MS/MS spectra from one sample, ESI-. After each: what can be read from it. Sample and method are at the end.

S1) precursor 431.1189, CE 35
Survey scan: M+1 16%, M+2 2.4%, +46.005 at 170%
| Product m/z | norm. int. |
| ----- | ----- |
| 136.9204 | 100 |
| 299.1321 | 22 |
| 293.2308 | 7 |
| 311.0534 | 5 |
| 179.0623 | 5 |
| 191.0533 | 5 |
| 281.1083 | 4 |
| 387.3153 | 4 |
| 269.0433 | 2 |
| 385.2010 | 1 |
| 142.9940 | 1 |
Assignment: Tentative composition C18H23O12-. This ion alone may not settle the call. Some main peaks are unassigned, so the spectrum may be mixed. RT = 29.6 min

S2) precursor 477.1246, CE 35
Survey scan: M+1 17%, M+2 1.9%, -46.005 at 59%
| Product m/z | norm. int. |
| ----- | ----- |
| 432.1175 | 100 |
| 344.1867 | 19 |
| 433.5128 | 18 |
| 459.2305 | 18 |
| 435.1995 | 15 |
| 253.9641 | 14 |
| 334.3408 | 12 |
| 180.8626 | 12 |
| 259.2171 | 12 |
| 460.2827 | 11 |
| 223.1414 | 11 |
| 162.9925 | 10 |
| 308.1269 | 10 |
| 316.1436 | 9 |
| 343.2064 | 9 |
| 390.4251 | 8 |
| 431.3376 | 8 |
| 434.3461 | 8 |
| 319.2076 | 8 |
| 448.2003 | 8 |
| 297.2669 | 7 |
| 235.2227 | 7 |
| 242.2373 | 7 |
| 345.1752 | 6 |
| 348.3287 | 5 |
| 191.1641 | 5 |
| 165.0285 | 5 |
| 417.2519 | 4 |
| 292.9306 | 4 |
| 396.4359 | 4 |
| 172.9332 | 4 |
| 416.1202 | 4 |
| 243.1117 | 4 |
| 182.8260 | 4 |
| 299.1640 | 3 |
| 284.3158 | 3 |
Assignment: Tentative composition C19H25O14-. A better scan would help confirm this. Some main peaks are unassigned, so the spectrum may be mixed. RT = 29.6 min

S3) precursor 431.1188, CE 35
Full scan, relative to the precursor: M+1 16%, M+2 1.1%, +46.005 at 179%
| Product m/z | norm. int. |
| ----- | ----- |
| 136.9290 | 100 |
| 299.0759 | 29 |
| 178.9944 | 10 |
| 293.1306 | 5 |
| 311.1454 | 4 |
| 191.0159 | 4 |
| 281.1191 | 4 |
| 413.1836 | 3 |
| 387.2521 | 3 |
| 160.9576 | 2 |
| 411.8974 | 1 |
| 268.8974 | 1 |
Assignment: Tentative composition C18H23O12-. This ion alone may not settle the call. Some main peaks are unassigned, so the spectrum may be mixed. RT = 29.6 min

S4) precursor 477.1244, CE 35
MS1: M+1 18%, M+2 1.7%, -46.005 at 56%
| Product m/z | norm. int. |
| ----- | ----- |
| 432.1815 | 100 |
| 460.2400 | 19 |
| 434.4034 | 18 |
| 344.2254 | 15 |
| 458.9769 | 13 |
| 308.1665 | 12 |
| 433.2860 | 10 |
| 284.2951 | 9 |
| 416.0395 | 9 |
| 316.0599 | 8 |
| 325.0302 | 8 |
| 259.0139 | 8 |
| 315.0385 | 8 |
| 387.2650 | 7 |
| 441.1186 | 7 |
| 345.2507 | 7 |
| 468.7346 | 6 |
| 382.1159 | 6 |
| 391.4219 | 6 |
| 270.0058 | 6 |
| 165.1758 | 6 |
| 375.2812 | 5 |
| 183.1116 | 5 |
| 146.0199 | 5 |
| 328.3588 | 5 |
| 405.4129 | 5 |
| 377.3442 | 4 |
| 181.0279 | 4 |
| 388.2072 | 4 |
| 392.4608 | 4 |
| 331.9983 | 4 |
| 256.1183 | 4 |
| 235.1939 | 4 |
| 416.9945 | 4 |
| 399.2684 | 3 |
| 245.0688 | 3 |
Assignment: Tentative composition C19H25O14-. A better scan would help confirm this. Some main peaks are unassigned, so the spectrum may be mixed. RT = 29.6 min

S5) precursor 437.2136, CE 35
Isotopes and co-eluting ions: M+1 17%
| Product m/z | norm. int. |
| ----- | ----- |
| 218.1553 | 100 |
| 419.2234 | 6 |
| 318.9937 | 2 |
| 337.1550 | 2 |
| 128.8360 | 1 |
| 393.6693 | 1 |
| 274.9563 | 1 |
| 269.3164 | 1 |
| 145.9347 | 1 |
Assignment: Tentative formulas, best first: C18H33N2O10- 0.52. The first would be C18H34N2O10 as [M-H]-. RT = 29.6 min

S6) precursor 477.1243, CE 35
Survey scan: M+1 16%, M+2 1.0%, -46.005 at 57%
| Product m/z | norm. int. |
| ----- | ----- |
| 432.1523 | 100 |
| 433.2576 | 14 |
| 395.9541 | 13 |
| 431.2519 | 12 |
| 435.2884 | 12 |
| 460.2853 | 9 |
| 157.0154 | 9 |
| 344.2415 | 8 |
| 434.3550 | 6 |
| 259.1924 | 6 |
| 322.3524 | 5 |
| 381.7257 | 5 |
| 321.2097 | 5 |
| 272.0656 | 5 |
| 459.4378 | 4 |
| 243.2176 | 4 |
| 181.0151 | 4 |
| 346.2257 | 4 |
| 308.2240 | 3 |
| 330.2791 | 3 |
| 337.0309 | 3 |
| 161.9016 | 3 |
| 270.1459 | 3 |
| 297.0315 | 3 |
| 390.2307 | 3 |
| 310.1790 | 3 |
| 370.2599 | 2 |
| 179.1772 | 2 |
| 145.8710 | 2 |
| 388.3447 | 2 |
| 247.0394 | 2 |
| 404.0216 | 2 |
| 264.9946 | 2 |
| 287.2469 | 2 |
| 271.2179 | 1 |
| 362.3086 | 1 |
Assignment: Tentative composition C19H25O14-. A better scan would help confirm this. Some main peaks are unassigned, so the spectrum may be mixed. RT = 29.6 min

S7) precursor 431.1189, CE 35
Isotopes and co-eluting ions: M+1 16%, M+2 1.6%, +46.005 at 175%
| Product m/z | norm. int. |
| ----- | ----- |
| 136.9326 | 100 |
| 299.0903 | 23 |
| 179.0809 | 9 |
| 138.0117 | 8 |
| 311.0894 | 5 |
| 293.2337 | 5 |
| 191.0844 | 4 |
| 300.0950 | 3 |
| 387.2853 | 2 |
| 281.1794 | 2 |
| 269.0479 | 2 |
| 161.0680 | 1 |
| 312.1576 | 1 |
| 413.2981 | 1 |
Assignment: Tentative composition C18H23O12-. This ion alone may not settle the call. Some main peaks are unassigned, so the spectrum may be mixed. RT = 29.7 min

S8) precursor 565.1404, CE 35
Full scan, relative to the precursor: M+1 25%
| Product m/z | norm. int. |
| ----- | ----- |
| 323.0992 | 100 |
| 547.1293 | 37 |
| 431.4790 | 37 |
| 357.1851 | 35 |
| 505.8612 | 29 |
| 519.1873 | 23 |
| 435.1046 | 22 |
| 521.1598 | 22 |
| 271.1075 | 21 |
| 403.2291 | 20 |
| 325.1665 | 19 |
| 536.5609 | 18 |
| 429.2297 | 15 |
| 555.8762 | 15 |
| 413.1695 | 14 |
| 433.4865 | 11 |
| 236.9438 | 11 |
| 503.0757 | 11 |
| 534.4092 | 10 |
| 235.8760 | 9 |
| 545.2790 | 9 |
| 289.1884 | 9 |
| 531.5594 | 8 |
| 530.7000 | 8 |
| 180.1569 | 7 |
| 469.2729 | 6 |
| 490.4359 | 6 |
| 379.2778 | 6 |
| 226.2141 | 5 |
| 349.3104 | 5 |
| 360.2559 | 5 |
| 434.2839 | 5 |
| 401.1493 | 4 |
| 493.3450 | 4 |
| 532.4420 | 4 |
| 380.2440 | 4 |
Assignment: Tentative composition C22H29O17-. A better scan would help confirm this. Some main peaks are unassigned, so the spectrum may be mixed. RT = 29.7 min

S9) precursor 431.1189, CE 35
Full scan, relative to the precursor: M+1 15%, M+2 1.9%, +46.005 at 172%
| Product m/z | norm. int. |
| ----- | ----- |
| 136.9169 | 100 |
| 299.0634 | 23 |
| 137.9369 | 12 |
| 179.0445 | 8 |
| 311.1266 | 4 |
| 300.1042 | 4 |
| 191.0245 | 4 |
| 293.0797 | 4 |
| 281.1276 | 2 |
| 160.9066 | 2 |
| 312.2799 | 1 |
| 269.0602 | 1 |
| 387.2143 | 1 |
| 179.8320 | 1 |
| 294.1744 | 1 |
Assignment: Tentative composition C18H23O12-. This ion alone may not settle the call. Some main peaks are unassigned, so the spectrum may be mixed. RT = 29.7 min

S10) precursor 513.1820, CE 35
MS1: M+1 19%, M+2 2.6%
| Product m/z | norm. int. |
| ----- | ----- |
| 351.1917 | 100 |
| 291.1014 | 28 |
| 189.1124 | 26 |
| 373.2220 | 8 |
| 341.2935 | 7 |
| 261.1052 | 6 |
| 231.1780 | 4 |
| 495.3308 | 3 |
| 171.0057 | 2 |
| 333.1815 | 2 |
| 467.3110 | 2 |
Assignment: Tentative formulas, best first: C28H28F3N2O2S- 0.58. The first would be C28H29F3N2O2S as [M-H]-. Under C28H28F3N2O2S-: main product ions: 261.1052 C14H14FN2O2-, 189.1124 C10H18FS-. RT = 29.7 min

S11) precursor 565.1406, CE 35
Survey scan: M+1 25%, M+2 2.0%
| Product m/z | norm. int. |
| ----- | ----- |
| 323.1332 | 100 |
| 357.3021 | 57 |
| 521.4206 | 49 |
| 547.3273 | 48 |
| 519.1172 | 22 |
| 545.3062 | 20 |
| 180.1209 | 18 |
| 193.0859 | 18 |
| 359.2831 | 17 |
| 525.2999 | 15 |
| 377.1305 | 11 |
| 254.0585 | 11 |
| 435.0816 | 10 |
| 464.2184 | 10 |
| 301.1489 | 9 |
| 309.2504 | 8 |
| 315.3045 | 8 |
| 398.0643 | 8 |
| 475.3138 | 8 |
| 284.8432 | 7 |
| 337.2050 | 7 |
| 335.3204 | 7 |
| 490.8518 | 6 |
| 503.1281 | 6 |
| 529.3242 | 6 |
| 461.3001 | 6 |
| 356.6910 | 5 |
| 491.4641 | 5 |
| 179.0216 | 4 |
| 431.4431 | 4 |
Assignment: Tentative composition C22H29O17-. A better scan would help confirm this. Some main peaks are unassigned, so the spectrum may be mixed. RT = 29.8 min

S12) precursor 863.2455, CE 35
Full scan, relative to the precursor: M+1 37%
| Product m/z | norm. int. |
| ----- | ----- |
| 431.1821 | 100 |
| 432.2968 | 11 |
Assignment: Tentative composition C36H47O24-. Confidence 0.61. RT = 29.8 min.
Assigned peaks: 431.1821 = C34H23-

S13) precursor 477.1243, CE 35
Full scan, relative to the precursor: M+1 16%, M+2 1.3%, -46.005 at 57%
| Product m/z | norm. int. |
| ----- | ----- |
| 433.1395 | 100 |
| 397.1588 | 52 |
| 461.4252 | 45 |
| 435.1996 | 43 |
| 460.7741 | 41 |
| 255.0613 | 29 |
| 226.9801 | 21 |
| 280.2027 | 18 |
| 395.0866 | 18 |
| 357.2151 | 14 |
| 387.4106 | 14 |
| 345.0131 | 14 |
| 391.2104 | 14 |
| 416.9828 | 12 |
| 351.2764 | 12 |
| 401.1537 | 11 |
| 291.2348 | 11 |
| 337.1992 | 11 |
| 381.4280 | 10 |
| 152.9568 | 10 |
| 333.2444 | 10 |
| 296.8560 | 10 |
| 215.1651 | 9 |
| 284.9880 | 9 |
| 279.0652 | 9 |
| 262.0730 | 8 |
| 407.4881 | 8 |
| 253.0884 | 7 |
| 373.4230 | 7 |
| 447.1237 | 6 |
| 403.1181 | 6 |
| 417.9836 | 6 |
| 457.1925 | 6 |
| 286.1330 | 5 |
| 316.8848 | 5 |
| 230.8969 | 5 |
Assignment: Tentative composition C19H25O14-. A better scan would help confirm this. Some main peaks are unassigned, so the spectrum may be mixed. RT = 29.8 min

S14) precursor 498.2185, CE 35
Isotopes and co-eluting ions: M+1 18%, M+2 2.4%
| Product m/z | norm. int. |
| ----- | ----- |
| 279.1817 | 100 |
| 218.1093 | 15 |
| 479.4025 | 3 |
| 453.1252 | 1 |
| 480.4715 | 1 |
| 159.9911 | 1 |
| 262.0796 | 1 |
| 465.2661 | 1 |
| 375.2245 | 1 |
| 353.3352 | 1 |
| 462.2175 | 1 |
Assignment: Tentative formulas, best first: C28H31F3N3S- 0.56. The first would be C28H32F3N3S as [M-H]-. RT = 29.9 min

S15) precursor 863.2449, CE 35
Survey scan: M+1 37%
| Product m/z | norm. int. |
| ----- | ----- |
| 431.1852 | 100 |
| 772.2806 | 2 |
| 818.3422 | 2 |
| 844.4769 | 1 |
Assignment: Tentative composition C36H47O24-. A better scan would help confirm this. Confidence 0.83. RT = 30.1 min.
Assigned peaks: 431.1852 = C27H27O5-

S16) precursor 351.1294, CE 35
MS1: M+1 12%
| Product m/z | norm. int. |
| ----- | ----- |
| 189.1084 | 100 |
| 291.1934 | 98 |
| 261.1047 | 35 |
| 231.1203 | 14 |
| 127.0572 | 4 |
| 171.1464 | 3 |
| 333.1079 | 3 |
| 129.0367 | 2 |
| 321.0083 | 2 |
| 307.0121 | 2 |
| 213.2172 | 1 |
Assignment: The ion is C14H23O10-. A better scan would help confirm this. Some main peaks are unassigned, so the spectrum may be mixed. RT = 30.2 min

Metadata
Listed for the study as a whole: Petroselinum crispum, blank sample
MS platform: LTQ-FT (Thermo Fisher Scientific)
Run details: treatment: cultivation shelf grown, 34S labeled; organism: Petroselinum crispum; cultivar: Paramount; tissue: root
Project: LC-MS analysis of parsley
